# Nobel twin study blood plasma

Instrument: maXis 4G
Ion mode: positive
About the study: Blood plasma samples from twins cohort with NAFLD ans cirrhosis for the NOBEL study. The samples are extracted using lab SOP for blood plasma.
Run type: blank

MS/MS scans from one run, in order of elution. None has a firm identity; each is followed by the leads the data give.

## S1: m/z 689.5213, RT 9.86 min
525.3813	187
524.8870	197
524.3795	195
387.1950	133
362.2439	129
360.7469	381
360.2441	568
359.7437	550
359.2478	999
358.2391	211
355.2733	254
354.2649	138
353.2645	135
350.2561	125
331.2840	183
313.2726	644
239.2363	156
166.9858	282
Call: Tentatively the lipid SM 32:2;O3 (C37H73N2O7P, [M+H]+). A better scan would help confirm this.
Annotated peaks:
m/z 362.2439 C18H37NO4P+
m/z 358.2391 C22H32NO3+
m/z 354.2649 C20H36NO4+
m/z 331.2840 C19H39O4+
m/z 313.2726 C19H37O3+
m/z 239.2363 C16H31O+
m/z 166.9858 C2H4N2O5P+

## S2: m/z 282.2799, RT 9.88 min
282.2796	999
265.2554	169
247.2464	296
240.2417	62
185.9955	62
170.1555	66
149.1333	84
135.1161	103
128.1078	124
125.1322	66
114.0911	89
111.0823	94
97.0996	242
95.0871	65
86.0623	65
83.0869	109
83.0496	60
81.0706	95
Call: The ion is C18H36NO+.

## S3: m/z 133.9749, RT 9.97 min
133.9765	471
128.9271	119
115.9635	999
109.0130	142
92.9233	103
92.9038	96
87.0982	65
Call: Reads as inorganic or metal-containing ion.

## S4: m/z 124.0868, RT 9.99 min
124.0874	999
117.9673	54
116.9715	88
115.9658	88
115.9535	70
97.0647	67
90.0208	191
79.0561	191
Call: Ion formula probably C6H10N3+. A better scan would help confirm this.

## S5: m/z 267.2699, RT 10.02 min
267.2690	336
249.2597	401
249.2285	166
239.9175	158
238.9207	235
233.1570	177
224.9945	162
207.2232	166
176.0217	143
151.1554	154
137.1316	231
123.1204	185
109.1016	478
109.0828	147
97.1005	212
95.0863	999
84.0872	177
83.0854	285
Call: The ion is C18H35O+. A better scan would help confirm this.

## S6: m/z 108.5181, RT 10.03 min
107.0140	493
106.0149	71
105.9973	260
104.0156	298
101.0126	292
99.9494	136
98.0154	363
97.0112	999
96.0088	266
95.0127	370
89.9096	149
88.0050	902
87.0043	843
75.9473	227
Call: Formula: undetermined. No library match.

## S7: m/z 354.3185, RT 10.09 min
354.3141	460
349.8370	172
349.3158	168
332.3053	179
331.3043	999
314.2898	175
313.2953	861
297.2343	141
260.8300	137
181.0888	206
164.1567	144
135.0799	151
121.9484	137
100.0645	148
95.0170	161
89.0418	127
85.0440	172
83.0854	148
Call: Fragments with one fitting formula: 83.0854 C6H11+. Formula: undetermined. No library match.

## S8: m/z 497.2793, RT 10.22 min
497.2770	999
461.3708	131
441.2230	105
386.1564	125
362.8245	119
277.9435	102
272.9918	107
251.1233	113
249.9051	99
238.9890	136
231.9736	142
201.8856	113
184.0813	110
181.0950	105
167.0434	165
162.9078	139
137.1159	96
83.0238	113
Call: Ion formula probably C28H43NaO4P+. Another ion of the same compound would help confirm this.
